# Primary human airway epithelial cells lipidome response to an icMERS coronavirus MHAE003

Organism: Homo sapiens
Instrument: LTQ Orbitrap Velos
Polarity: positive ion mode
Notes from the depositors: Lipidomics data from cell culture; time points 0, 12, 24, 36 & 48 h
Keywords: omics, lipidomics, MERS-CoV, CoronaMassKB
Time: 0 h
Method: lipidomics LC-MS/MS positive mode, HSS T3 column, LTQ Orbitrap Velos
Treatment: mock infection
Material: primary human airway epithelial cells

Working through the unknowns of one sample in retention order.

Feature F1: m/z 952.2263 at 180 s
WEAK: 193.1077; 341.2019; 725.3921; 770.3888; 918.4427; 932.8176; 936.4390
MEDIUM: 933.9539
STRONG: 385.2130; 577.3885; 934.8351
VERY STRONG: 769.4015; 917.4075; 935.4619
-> Tentative composition C48H42NO20+. This scan alone may not settle the call. Much of the strong signal is not assigned to this ion.

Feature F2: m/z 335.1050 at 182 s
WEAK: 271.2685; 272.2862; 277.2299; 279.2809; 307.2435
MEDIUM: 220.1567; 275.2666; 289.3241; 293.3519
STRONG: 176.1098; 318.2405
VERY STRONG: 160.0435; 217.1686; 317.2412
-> Tentative composition C16H19N2O4S+. Much of the strong signal is not assigned to this ion.

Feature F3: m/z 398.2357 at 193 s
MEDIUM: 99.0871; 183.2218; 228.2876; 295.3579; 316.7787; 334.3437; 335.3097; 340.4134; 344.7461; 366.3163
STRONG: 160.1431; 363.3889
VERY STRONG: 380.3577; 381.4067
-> Tentative composition C17H36NO9+. This ion alone may not settle the call. Much of the strong signal is not assigned to this ion.

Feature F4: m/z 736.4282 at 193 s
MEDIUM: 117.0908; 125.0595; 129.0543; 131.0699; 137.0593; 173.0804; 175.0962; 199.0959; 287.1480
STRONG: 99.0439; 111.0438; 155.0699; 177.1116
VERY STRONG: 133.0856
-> Tentative composition C32H66NO17+.
Fragment ions: 99.0439 = C5H7O2+ | 111.0438 = C6H7O2+ | 117.0908 = C6H13O2+ | 125.0595 = C7H9O2+ | 129.0543 = C6H9O3+ | 131.0699 = C6H11O3+ | 133.0856 = C6H13O3+ | 137.0593 = C8H9O2+ | 155.0699 = C8H11O3+ | 173.0804 = C8H13O4+ | 175.0962 = C8H15O4+ | 177.1116 = C8H17O4+ | 199.0959 = C10H15O4+ | 287.1480 = C14H23O6+

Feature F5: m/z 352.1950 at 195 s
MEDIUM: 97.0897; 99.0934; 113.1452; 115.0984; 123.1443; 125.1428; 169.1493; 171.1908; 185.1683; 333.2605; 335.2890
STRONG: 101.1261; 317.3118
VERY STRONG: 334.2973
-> Tentative composition C15H30NO8+. This scan alone may not settle the call. Much of the strong signal is not assigned to this ion.

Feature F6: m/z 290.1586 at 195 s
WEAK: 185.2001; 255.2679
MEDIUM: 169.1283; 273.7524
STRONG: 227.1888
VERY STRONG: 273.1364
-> The ion is C13H24NO6+. This scan alone may not settle the call.

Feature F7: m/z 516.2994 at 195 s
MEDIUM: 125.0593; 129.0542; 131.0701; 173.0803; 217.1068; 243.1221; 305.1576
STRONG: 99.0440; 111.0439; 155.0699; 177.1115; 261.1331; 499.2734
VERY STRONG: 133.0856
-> Ion C22H46NO12+, likely [M+NH4]+ of C22H42O12; structure open.
Fragment ions: 99.0440 = C5H7O2+ | 111.0439 = C6H7O2+ | 125.0593 = C7H9O2+ | 129.0542 = C6H9O3+ | 131.0701 = C6H11O3+ | 133.0856 = C6H13O3+ | 155.0699 = C8H11O3+ | 173.0803 = C8H13O4+ | 177.1115 = C8H17O4+ | 217.1068 = C10H17O5+ | 243.1221 = C12H19O5+ | 261.1331 = C12H21O6+ | 499.2734 = C22H43O12+
Possible structures for C22H42O12 [M+NH4]+ (probability): OCCOCCOCCOCCOC1COC2C(OCCOCCOCCOCCO)COC12 (0.11) | O=C(CCCCC(=O)OCCOCCOCCOCCO)OCCOCCOCCOCCO (0.05) | not listed (0.84)

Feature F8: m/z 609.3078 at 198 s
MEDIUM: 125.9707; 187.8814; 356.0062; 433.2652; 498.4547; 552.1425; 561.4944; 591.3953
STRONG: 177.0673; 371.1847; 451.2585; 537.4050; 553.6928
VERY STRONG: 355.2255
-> Tentative composition C26H50NaO14+. This ion alone may not settle the call. Much of the strong signal is not assigned to this ion.

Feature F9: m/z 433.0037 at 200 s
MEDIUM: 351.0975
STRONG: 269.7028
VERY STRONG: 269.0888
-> Probably not a sample metabolite as such: salt cluster ion, C10H15O10Na6+. This scan alone may not settle the call.

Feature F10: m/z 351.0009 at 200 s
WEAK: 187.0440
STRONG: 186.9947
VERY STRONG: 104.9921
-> Probably not a sample metabolite as such: salt cluster ion, C8H12O8Na5+.

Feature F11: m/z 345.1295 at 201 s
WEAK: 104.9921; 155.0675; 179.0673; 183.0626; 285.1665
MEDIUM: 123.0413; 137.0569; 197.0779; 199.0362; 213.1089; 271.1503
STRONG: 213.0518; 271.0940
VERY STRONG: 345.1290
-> Formula: undetermined. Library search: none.

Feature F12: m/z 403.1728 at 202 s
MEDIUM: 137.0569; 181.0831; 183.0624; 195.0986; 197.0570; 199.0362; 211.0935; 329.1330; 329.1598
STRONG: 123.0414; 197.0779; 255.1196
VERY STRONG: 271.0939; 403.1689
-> Tentative formulas, best first: C20H28NaO7+ (97% of fragment height). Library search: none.

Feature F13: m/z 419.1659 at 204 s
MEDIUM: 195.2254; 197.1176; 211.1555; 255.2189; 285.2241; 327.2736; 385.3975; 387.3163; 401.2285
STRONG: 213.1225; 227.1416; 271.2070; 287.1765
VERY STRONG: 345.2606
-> Tentative composition C20H28NaO8+. Much of the strong signal is not assigned to this ion.

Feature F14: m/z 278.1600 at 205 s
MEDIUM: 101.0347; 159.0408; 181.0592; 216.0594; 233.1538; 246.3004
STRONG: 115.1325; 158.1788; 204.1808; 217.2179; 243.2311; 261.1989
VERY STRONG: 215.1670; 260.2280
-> Tentative composition C12H24NO6+. This ion alone may not settle the call. Much of the strong signal is not assigned to this ion.

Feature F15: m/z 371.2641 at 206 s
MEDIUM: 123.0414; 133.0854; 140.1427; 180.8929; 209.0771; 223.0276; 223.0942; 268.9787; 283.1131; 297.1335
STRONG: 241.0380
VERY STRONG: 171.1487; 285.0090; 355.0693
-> Likely siloxane background ion.
